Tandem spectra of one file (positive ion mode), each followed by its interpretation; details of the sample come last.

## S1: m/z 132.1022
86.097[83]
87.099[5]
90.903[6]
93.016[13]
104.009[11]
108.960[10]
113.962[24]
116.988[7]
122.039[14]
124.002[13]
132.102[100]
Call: Ion formula C6H14NO2+; adduct and structure open. A better scan would help confirm this. RT 226 s.

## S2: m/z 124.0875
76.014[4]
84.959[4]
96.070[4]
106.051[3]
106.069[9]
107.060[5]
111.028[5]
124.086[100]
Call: C6H10N3+; most likely C6H9N3 as [M+H]+. No structure assigned. RT 228 s.

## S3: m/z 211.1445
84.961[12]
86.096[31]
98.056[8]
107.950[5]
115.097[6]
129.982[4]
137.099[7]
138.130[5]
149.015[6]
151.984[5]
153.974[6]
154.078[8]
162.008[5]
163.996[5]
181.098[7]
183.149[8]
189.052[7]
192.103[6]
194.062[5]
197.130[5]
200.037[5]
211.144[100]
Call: C11H19N2O2+; most likely C11H18N2O2 as [M+H]+. No structure assigned. RT 237 s.

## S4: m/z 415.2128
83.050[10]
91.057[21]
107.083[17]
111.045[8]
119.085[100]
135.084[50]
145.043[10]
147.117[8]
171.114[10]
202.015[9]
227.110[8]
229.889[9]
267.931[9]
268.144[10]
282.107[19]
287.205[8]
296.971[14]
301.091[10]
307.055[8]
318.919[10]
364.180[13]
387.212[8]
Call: C24H31O6+; most likely C24H30O6 as [M+H]+. No structure assigned. RT 245 s.

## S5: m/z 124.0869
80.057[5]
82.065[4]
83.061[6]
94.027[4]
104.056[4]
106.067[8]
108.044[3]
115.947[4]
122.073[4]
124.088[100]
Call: Ion formula probably C6H10N3+. RT 254 s.

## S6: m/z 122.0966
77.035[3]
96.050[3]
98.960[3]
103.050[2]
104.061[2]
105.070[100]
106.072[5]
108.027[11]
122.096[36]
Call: Ion formula C8H12N+; adduct and structure open. A better scan would help confirm this. Estimated probability 0.96. RT 257 s.
Peaks:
  m/z 105.070 C8H9+
  m/z 122.096 C8H12N+ precursor

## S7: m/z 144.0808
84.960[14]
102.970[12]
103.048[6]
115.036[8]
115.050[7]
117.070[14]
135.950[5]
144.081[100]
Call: Ion formula probably C10H10N+. RT 261 s.

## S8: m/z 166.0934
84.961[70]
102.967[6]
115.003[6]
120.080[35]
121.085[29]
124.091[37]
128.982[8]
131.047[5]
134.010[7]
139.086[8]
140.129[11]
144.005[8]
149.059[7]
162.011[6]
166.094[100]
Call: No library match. Formula: undetermined. By mass alone: 121.085 C5H13O3+. RT 264 s.

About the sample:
Species: Escherichia coli
Mass spectrometer: maXis 4G
Study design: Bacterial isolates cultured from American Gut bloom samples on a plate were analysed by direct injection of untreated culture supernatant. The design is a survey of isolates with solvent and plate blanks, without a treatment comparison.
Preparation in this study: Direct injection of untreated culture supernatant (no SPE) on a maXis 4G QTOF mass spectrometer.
Method: direct injection, maXis 4G
Extract: untreated, no SPE
Material: culture supernatant
Setting: American Gut bloom isolates
Study: AMG Bloom Attack untreated supernatant
